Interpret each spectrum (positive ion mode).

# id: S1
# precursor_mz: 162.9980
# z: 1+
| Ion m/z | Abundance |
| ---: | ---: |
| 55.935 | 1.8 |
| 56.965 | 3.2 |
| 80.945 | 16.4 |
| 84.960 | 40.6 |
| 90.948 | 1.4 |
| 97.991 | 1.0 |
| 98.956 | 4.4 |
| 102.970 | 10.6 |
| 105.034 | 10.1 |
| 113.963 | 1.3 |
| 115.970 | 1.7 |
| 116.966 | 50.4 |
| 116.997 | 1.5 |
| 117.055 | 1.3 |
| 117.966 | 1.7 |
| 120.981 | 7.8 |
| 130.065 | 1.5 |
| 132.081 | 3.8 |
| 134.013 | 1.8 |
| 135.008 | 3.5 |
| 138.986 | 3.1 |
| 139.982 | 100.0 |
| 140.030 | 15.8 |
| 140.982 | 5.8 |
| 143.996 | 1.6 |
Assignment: Reads as inorganic or metal-containing ion. This scan alone may not settle the call. Retention time: 1.5 min.

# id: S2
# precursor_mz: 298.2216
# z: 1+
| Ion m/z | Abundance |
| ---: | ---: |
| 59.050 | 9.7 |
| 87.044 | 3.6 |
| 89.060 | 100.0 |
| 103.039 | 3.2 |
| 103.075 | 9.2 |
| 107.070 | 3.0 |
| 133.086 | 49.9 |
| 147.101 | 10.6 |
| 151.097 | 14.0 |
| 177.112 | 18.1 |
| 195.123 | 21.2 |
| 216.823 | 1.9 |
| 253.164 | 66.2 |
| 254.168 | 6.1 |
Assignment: Ion formula probably C13H32NO6+. Retention time: 1.5 min.
Assigned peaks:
- 253.164 = C11H25O6+
- 195.123 = C8H19O5+
- 151.097 = C6H15O4+
- 147.101 = C7H15O3+
- 133.086 = C6H13O3+
- 103.075 = C5H11O2+
- 89.060 = C4H9O2+
- 59.050 = C3H7O+

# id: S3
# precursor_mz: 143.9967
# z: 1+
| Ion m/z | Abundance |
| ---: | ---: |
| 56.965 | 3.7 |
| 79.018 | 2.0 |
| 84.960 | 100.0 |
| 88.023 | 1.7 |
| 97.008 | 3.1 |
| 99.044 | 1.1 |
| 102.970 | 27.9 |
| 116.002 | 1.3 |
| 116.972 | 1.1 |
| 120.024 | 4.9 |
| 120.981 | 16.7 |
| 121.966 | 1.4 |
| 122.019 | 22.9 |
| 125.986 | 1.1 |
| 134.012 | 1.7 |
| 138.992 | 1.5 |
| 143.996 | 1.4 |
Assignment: Reads as inorganic or metal-containing ion. Retention time: 1.5 min.

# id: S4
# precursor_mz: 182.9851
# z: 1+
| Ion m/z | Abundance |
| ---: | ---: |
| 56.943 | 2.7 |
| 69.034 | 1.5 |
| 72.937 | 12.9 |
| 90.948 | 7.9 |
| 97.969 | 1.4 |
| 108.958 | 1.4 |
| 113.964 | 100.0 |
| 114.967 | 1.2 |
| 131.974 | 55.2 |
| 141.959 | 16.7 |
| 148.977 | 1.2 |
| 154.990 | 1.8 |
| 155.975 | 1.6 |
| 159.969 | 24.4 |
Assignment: Reads as inorganic or metal-containing ion. Retention time: 1.6 min.

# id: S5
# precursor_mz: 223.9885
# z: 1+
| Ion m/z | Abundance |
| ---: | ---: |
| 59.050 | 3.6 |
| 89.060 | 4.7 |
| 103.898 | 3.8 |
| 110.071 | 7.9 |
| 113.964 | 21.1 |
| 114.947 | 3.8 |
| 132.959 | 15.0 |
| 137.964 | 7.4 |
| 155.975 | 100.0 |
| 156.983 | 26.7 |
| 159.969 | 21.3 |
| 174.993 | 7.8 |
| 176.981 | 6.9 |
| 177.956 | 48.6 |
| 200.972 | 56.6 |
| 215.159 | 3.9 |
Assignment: Reads as inorganic or metal-containing ion. Retention time: 1.6 min.

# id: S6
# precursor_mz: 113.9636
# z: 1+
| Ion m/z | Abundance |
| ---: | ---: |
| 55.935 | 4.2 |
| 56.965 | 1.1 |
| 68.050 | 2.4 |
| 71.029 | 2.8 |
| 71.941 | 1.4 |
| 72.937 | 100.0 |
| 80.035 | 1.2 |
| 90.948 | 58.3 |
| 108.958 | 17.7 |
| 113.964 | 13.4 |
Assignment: Likely iron adduct ion: FeC2H4NO+. Retention time: 1.6 min.

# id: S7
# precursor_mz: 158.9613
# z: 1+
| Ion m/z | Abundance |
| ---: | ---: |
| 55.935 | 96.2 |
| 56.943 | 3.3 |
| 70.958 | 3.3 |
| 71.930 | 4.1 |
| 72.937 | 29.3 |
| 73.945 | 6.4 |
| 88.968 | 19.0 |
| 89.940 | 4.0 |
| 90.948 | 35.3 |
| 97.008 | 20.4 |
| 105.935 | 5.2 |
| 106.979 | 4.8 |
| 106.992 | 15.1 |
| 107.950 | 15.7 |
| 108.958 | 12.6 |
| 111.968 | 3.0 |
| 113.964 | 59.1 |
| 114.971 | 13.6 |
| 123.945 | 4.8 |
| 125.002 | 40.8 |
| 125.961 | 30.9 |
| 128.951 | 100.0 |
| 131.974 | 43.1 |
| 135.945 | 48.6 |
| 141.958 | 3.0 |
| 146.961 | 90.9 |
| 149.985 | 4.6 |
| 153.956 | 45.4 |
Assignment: Reads as inorganic or metal-containing ion. Retention time: 1.6 min.

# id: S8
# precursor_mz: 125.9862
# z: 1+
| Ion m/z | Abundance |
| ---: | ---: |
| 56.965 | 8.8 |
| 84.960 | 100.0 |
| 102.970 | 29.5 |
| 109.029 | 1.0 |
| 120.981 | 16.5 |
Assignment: Likely calcium adduct ion: CaC3H4NO2+. Retention time: 1.6 min.

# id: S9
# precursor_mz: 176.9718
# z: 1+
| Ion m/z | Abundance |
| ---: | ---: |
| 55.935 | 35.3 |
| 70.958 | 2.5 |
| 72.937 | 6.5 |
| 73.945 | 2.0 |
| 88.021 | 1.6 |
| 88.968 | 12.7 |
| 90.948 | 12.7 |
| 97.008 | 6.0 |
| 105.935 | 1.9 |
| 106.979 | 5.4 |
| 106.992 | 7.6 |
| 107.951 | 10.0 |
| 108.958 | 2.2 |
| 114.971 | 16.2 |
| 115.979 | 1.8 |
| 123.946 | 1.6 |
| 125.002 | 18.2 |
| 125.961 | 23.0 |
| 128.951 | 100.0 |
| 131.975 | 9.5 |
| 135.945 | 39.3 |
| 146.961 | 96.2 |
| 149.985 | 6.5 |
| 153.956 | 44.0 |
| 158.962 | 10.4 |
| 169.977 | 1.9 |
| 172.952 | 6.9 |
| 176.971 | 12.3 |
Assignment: Reads as inorganic or metal-containing ion. Retention time: 1.6 min.

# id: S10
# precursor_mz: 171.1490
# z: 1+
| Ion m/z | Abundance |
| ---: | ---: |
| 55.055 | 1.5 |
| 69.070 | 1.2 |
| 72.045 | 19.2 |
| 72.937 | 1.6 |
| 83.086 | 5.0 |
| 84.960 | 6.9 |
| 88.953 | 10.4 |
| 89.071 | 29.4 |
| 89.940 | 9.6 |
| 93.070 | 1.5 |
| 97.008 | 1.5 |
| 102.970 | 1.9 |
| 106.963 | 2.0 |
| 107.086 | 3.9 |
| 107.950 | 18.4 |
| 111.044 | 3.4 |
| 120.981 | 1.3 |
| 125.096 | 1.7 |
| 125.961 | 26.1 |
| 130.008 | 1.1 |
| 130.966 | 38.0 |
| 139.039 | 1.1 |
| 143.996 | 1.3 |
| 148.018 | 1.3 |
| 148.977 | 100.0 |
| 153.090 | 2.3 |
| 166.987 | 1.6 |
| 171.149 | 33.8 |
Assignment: Ion formula probably C9H19N2O+. Much of the strong signal is not assigned to this ion. Retention time: 1.6 min.

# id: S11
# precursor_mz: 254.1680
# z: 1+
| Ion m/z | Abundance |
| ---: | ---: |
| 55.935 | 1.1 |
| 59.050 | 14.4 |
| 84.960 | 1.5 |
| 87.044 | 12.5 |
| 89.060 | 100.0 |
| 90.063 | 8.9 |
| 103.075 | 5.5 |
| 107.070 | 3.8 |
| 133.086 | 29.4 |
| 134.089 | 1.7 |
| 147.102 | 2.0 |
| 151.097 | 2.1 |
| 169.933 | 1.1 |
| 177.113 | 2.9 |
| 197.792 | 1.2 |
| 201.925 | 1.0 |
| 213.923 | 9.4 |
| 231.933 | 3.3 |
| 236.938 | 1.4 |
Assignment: Not annotated. Retention time: 1.7 min.

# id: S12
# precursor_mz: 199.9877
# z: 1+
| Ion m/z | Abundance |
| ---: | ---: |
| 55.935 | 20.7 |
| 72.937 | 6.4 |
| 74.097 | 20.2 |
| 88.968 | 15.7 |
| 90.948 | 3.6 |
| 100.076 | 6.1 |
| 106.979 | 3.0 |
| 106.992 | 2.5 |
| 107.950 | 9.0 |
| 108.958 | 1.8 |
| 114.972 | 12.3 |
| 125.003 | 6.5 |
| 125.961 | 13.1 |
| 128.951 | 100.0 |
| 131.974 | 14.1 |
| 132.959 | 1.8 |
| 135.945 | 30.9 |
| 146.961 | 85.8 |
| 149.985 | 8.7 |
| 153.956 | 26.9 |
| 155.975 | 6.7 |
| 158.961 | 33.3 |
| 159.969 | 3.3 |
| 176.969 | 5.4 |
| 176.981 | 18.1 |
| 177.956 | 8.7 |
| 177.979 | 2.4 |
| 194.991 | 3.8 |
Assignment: Reads as inorganic or metal-containing ion. Retention time: 1.7 min.

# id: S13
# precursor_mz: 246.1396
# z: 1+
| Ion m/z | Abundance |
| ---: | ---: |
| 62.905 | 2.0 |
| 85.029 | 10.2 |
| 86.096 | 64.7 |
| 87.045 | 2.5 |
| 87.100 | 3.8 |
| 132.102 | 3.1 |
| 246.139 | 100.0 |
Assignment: No annotation. Retention time: 1.7 min.

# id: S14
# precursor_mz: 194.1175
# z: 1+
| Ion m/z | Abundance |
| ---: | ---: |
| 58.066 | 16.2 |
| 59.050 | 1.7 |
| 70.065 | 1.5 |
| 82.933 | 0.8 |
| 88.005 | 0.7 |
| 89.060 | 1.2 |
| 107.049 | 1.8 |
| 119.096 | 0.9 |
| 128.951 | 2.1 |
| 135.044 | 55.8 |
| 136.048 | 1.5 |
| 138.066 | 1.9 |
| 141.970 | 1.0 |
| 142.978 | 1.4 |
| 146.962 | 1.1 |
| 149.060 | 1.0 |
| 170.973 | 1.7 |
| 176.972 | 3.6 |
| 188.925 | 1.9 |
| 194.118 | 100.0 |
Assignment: [M]+ of C11H16NO2; best candidate, uncertain: (4-carboxyphenyl)methyl-trimethylazanium, C[N+](C)(C)Cc1ccc(C(=O)O)cc1. Retention time: 1.7 min.
Assigned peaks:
- 194.118 = C11H16NO2+ (precursor)
- 135.044 = C8H7O2+
- 58.066 = C3H8N+
Ranked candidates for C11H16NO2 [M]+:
- (4-carboxyphenyl)methyl-trimethylazanium, C[N+](C)(C)Cc1ccc(C(=O)O)cc1, p=0.56
- (3-carboxyphenyl)methyl-trimethylazanium, C[N+](C)(C)Cc1cccc(C(=O)O)c1, p=0.06
- not listed, p=0.38

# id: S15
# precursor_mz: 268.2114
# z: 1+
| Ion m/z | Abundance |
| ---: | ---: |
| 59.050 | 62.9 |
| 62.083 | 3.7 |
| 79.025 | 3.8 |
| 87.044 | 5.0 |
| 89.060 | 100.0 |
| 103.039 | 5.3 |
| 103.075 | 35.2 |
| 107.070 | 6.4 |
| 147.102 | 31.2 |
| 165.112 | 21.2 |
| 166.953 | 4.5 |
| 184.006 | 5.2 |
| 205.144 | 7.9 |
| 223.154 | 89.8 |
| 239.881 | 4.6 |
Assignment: Ion formula probably C12H30NO5+. The call may need more than this one scan. Retention time: 1.7 min.
Assigned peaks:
- 223.154 = C10H23O5+
- 205.144 = C10H21O4+
- 165.112 = C7H17O4+
- 147.102 = C7H15O3+
- 107.070 = C4H11O3+
- 103.075 = C5H11O2+
- 103.039 = C4H7O3+
- 89.060 = C4H9O2+
- 87.044 = C4H7O2+
- 59.050 = C3H7O+

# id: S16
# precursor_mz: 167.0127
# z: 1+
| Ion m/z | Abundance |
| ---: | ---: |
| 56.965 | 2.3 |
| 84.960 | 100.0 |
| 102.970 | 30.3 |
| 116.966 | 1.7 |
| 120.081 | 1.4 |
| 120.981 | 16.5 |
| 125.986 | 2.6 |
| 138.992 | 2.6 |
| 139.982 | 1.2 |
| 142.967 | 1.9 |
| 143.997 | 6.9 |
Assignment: Reads as inorganic or metal-containing ion. Retention time: 1.8 min.

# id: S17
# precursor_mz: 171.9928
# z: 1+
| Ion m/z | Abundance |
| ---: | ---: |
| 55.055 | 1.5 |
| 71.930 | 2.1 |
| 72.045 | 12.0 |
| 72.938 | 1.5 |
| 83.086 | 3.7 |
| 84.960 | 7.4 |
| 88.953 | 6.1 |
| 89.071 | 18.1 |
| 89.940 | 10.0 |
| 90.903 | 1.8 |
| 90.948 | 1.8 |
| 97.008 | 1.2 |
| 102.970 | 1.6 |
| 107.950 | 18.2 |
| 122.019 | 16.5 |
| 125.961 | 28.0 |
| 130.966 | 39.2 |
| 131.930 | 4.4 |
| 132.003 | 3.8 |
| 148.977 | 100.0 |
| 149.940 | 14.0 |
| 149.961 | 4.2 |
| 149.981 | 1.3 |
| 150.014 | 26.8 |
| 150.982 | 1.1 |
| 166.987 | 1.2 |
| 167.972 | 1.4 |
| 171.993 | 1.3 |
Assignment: Reads as inorganic or metal-containing ion. Retention time: 1.8 min.

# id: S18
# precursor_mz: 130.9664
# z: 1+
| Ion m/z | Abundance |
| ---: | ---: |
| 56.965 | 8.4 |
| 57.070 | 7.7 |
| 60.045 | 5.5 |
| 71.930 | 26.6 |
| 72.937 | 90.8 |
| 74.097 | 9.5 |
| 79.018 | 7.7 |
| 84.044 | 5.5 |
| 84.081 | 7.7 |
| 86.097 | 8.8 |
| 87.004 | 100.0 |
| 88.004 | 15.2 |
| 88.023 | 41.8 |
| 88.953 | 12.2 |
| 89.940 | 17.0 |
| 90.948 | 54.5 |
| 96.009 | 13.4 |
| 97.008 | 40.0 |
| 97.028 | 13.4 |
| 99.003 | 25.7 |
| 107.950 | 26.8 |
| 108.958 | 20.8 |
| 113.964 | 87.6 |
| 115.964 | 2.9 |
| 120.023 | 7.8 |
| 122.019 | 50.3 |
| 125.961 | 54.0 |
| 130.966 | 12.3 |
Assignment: Likely iron adduct ion: FeC2H5NO2+. Retention time: 1.8 min.

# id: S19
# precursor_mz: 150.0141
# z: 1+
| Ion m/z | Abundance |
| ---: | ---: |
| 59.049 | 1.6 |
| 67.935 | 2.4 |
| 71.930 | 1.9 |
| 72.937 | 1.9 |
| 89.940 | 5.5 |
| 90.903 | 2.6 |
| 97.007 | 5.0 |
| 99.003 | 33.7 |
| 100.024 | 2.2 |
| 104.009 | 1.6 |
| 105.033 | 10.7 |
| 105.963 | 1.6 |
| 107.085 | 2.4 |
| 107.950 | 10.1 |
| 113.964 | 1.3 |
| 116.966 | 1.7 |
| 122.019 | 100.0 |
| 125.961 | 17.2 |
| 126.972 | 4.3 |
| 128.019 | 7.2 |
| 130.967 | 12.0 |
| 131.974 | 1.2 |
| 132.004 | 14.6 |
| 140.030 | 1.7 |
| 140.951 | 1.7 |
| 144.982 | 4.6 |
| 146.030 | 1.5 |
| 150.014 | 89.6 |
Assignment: Mass differences fit H2O to 132.004, CO to 122.019. Retention time: 1.9 min.

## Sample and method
Organism or sample type: Homo sapiens
Instrument: Q Exactive
Material: saliva
Time: 10:00 h
Extract: 80% methanol
Dataset: SEED - Saliva Dataset
